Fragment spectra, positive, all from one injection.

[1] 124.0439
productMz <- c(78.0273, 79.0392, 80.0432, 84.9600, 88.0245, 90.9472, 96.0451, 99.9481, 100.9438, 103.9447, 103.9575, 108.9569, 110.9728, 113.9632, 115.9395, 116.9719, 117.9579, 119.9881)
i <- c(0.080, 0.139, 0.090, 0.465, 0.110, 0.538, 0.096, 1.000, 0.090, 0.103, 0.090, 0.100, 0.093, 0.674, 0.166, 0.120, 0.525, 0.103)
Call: No confident formula. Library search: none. tR 902 s.

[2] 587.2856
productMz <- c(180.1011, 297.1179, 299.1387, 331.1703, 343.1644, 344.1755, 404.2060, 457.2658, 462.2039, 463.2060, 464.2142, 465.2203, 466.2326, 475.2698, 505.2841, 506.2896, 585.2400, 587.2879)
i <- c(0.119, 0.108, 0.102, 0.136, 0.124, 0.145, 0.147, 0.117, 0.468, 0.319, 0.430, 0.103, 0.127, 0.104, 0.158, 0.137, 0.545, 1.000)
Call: Tentative composition C33H39N4O6+. Class: Tetrapyrroles and derivatives. tR 294 s.
Chance of each structure for C33H38N4O6 [M+H]+: C=CC1=C(C)C(Cc2[nH]c(C=c3[nH]c(=CC4=NC(=O)C(C)C4=CC)c(C)c3CCC(=O)O)c(CCC(=O)O)c2C)NC1=O, p=0.19; Phycourobilin, C=CC1=C(C)C(CC2=NC(=Cc3[nH]c(CC4NC(=O)C(C)=C4C=C)c(C)c3CCC(=O)O)C(CCC(=O)O)=C2C)NC1=O, p=0.05; not listed, p=0.76
Annotated peaks: 587.2879 precursor; 505.2841 C29H37N4O4+; 475.2698 C28H35N4O3+; 466.2326 C26H32N3O5+; 404.2060 C22H30NO6+; 344.1755 C22H22N3O+; 343.1644 C19H23N2O4+; 331.1703 C23H23O2+; 299.1387 C17H19N2O3+; 297.1179 C12H17N4O5+; 180.1011 C10H14NO2+

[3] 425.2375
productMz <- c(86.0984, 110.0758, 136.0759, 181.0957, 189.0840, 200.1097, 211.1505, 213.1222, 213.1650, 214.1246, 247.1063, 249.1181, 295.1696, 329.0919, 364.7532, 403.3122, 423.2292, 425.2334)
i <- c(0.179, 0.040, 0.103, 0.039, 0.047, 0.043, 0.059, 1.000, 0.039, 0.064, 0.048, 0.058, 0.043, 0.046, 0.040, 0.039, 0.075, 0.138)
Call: Tentative composition C20H33N4O6+. A better scan would help confirm this. tR 134 s.
Annotated peaks: 249.1181 C8H17N4O5+; 247.1063 C13H15N2O3+; 213.1222 C10H17N2O3+; 136.0759 C8H10NO+

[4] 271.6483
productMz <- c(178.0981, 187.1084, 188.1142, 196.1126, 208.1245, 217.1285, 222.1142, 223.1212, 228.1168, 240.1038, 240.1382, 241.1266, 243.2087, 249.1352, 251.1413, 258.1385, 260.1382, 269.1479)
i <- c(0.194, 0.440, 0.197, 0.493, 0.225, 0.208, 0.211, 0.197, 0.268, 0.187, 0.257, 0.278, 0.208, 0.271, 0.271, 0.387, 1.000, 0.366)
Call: No confident formula. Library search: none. tR 266 s.

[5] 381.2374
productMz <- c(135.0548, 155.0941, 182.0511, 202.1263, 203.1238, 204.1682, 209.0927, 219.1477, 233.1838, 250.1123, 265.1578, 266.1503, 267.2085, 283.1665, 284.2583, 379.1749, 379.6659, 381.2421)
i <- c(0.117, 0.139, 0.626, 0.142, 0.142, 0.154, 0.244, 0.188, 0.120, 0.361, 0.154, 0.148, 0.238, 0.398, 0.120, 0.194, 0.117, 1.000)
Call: Tentative composition C23H34NaO3+. This ion alone may not settle the call. Much of the strong signal is not assigned to this ion. tR 270 s.

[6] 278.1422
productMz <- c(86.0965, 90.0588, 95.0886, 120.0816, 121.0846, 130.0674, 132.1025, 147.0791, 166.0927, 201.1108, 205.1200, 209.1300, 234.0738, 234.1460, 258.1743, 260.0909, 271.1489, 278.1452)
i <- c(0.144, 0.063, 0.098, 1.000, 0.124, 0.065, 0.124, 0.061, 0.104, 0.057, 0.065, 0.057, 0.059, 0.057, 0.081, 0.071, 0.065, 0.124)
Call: Fragments with one fitting formula: 132.1025 C6H14NO2+, 120.0816 C8H10N+, 86.0965 C5H12N+. Commonly read as 120.0816 (phenylalanine immonium), though other structures fit. Formula candidates: C12H24NO4S+ (36% of fragment height). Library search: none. tR 151 s.

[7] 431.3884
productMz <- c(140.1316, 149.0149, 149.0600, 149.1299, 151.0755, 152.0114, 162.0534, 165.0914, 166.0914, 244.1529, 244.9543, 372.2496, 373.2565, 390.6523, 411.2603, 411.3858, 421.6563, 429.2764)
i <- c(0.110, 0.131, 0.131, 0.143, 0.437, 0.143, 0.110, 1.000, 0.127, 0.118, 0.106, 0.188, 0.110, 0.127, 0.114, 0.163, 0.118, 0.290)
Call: Tentative composition C29H51O2+. Much of the strong signal is not assigned to this ion. tR 560 s.

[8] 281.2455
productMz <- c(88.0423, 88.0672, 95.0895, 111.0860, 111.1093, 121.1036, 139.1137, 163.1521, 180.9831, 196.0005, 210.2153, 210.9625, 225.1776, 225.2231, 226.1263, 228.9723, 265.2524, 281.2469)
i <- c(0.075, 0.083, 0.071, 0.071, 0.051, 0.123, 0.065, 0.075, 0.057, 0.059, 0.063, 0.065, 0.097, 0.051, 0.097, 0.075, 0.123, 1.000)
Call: Tentative composition C18H33O2+. A better scan would help confirm this. tR 496 s.

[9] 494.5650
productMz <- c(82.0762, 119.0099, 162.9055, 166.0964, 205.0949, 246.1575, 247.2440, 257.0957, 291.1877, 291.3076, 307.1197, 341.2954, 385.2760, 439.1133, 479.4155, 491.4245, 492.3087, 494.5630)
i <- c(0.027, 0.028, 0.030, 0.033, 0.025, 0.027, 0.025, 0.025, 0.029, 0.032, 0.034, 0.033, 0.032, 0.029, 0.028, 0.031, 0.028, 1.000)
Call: Tentative composition C34H72N+. tR 656 s.

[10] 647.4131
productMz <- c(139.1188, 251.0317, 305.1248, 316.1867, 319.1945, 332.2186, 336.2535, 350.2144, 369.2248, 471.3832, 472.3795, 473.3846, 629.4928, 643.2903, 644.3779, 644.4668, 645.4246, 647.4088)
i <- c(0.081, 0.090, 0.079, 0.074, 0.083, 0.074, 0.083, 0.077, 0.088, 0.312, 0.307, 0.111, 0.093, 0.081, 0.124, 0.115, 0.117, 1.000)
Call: Mass differences fit C6H8O6 to 471.3832. No confident formula. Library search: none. tR 559 s.

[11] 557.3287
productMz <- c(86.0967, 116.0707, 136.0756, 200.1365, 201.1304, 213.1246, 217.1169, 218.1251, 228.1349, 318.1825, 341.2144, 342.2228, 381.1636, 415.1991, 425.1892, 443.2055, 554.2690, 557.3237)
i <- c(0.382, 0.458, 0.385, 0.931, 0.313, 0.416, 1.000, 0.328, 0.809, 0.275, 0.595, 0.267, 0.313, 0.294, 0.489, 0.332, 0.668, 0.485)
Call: Fragments with one fitting formula: 116.0707 C5H10NO2+, 86.0967 C5H12N+. Commonly read as 86.0967 (leucine or isoleucine immonium), though other structures fit. No confident formula. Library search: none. tR 158 s.

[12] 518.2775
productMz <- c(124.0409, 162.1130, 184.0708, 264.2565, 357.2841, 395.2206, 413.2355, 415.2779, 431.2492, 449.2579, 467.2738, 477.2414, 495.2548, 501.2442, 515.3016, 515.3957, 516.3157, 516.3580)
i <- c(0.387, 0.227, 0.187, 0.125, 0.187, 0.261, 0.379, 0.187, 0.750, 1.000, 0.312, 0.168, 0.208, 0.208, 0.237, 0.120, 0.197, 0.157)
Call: Fragments with one fitting formula: 162.1130 C7H16NO3+. No confident formula. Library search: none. tR 411 s.

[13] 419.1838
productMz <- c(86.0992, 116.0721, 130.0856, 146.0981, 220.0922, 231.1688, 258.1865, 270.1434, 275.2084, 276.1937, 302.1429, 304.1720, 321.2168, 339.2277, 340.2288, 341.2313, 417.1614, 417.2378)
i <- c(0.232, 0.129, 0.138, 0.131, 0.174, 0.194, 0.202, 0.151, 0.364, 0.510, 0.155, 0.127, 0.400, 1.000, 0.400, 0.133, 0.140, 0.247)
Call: Mass differences fit SO3 to 339.2277. No confident formula. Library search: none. tR 135 s.

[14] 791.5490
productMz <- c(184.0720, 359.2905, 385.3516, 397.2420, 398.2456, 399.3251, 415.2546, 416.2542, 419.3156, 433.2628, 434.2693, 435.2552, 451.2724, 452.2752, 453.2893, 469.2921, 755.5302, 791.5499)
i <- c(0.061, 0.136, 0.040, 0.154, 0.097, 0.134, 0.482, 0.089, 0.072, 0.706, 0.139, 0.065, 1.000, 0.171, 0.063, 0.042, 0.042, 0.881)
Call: Tentative composition C44H81NaO8P+. This ion alone may not settle the call. tR 482 s.
Annotated peaks: 791.5499 precursor; 359.2905 C22H40NaO2+

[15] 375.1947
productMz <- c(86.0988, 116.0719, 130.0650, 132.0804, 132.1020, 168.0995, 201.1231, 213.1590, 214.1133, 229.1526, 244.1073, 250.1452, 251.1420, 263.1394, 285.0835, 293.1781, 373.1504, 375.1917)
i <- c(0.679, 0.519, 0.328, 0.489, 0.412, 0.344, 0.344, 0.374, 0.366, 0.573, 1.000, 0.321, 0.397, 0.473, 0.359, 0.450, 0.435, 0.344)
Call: Fragments with one fitting formula: 132.0804 C9H10N+, 130.0650 C9H8N+. Commonly read as 130.0650 (indole methylene), though other structures fit. No confident formula. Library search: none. tR 186 s.

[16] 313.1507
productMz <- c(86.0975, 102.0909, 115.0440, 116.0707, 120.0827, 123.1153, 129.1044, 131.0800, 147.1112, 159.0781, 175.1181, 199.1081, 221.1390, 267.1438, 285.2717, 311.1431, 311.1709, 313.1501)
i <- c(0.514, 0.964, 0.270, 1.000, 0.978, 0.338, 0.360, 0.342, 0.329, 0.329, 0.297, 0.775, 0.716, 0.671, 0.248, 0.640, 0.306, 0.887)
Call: Fragments with one fitting formula: 116.0707 C5H10NO2+, 86.0975 C5H12N+. Commonly read as 86.0975 (leucine or isoleucine immonium), though other structures fit. No confident formula. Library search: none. tR 127 s.

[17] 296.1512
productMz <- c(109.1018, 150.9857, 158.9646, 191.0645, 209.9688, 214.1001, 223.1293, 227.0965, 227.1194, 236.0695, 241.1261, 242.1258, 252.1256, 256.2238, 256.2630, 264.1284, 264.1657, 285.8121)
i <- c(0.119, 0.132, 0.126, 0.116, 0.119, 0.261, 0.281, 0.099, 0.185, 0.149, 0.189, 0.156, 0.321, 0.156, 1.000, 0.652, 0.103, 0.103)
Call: Fragments with one fitting formula: 109.1018 C8H13+. No confident formula. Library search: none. tR 648 s.

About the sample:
Organism: Mus musculus
Acquired on: maXis
Study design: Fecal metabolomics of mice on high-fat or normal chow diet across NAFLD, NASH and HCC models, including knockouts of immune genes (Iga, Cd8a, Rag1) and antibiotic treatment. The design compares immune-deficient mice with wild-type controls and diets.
Strain: FVB
Extract: ethanol-water (9:1)
Time: 5 months
Antibiotics: none
Method: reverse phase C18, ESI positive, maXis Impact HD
Treatment: high-fat diet
Health: NASH driven HCC, TGFbRflox/flox
Material: feces
Dataset: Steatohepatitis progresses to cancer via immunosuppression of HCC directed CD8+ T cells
